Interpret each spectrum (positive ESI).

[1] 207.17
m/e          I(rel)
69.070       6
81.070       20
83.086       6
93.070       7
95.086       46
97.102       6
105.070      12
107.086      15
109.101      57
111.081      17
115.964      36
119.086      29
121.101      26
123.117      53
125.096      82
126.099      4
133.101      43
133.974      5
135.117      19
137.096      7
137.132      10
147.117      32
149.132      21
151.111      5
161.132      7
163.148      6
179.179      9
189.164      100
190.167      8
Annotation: No annotation. tR 382 s.

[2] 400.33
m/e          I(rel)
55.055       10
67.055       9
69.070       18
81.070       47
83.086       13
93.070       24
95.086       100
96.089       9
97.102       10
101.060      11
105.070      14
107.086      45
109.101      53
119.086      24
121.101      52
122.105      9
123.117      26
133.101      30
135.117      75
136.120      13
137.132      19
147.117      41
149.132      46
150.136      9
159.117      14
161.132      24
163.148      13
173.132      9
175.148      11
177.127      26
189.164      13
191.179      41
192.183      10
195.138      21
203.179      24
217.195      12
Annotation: Ion formula probably C27H43O2+. The selected precursor is its M+1 isotope peak. tR 382 s.

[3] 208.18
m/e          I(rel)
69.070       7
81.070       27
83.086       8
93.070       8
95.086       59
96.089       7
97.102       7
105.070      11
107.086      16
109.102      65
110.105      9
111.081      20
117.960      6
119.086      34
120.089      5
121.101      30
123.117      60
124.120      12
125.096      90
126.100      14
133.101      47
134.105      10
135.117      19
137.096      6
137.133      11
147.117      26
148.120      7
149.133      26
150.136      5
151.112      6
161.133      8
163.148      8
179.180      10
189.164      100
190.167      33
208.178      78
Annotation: Low-mass fragments fit 119.086 C9H11+, 109.102 C8H13+, 95.086 C7H11+. tR 383 s.

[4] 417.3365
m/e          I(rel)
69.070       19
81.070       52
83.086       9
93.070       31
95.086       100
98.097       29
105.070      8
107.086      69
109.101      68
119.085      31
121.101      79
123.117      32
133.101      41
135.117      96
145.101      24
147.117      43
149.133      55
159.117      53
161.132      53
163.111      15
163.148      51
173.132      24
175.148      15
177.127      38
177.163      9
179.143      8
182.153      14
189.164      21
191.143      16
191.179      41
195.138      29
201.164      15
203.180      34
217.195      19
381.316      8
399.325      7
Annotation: Low-mass fragments fit 109.101 C8H13+, 107.086 C8H11+, 95.086 C7H11+. tR 383 s.

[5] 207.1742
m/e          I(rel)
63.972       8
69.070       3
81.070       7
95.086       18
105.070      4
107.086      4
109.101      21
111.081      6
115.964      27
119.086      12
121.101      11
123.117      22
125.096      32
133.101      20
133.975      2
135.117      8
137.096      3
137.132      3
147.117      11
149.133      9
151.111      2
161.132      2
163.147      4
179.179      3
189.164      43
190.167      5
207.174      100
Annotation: Low-mass fragments fit 119.086 C9H11+, 109.101 C8H13+, 95.086 C7H11+. tR 385 s.

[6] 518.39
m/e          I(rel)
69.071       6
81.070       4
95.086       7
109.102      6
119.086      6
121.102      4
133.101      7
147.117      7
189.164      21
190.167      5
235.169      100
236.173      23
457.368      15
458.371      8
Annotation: Ion formula probably C32H53O5+. The selected precursor is its M+1 isotope peak. tR 386 s.

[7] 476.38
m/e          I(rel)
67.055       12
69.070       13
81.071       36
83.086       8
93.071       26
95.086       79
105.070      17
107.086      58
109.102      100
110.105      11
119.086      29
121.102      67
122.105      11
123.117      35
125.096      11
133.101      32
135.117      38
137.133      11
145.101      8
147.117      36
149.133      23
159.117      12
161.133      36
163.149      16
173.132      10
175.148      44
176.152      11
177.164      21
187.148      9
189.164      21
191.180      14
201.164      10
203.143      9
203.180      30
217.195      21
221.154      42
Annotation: Ion formula probably C30H51O4+. The selected precursor is its M+1 isotope peak. tR 390 s.

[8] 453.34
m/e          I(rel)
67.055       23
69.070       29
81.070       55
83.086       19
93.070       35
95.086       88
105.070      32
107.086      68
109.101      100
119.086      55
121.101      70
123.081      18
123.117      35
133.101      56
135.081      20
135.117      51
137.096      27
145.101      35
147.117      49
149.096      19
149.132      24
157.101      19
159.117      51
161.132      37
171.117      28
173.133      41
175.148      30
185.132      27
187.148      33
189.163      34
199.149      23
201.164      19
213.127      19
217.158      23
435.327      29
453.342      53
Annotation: Low-mass fragments fit 109.101 C8H13+, 107.086 C8H11+, 95.086 C7H11+. tR 390 s.

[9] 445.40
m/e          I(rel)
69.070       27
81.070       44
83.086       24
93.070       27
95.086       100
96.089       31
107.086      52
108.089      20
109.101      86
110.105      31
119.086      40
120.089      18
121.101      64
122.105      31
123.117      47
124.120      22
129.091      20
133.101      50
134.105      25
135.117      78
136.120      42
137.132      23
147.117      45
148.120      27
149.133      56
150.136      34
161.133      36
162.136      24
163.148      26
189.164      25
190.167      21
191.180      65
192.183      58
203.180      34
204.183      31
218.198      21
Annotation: Low-mass fragments fit 109.101 C8H13+, 107.086 C8H11+, 95.086 C7H11+. tR 391 s.

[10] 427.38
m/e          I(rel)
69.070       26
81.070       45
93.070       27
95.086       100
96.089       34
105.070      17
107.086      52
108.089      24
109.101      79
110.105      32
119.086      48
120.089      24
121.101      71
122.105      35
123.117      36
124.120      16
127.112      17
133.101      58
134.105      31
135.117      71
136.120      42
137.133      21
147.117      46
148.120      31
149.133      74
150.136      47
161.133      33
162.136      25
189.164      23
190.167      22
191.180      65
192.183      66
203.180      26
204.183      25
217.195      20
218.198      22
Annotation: Low-mass fragments fit 109.101 C8H13+, 107.086 C8H11+, 95.086 C7H11+. tR 391 s.

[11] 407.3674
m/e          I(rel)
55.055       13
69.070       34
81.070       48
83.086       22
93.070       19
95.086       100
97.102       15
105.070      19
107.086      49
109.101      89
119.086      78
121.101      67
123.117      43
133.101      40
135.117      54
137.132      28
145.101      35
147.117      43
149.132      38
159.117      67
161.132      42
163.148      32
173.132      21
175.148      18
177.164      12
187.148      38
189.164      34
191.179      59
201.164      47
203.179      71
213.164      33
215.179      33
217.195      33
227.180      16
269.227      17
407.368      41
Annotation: Low-mass fragments fit 119.086 C9H11+, 109.101 C8H13+, 95.086 C7H11+. tR 392 s.

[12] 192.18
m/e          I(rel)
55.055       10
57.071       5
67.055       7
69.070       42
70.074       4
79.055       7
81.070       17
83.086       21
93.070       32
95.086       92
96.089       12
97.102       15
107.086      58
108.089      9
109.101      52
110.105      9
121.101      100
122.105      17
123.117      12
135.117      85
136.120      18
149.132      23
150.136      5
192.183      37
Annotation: No confident match or formula. tR 393 s.

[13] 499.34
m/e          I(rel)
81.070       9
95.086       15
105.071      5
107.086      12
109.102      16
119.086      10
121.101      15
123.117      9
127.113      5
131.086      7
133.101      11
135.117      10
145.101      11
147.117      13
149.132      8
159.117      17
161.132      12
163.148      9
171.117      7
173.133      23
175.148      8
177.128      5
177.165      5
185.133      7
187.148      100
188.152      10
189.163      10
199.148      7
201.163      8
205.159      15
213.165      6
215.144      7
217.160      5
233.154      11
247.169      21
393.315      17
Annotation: Low-mass fragments fit 109.102 C8H13+, 107.086 C8H11+, 95.086 C7H11+. tR 394 s.

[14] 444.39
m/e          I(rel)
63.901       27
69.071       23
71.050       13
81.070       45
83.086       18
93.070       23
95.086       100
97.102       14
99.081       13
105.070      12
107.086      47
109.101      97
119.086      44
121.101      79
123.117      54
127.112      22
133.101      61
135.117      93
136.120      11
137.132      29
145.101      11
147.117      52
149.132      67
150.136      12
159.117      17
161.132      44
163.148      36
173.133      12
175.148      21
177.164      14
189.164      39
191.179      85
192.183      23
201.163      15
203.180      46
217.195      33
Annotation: Low-mass fragments fit 109.101 C8H13+, 107.086 C8H11+, 95.086 C7H11+. tR 397 s.

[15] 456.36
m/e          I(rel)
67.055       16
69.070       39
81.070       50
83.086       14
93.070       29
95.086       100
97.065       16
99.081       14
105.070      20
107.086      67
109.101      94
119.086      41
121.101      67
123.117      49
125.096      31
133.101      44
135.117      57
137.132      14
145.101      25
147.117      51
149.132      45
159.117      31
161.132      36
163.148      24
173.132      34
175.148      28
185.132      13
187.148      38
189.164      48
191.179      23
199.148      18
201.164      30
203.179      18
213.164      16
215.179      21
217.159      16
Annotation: Low-mass fragments fit 109.101 C8H13+, 107.086 C8H11+, 95.086 C7H11+. tR 402 s.

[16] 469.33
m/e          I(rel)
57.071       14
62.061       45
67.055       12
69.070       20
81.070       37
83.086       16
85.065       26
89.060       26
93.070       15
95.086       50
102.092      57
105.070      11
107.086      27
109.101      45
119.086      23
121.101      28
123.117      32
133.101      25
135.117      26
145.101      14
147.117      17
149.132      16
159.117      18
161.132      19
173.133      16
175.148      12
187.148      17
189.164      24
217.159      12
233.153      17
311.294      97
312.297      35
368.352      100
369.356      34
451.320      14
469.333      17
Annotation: Low-mass fragments fit 102.092 C5H12NO+, 95.086 C7H11+, 62.061 C2H8NO+. tR 402 s.

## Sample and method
Source: Euphorbiaceae
Mass spectrometer: Q-Exactive Plus
Study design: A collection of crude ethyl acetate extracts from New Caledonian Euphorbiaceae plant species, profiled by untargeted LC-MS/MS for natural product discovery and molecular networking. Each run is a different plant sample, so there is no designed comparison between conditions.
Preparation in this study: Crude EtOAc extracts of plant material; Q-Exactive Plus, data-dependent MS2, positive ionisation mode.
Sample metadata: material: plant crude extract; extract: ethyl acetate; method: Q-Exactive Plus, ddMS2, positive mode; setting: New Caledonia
Project: New Caledonian Euphorbiaceae part1
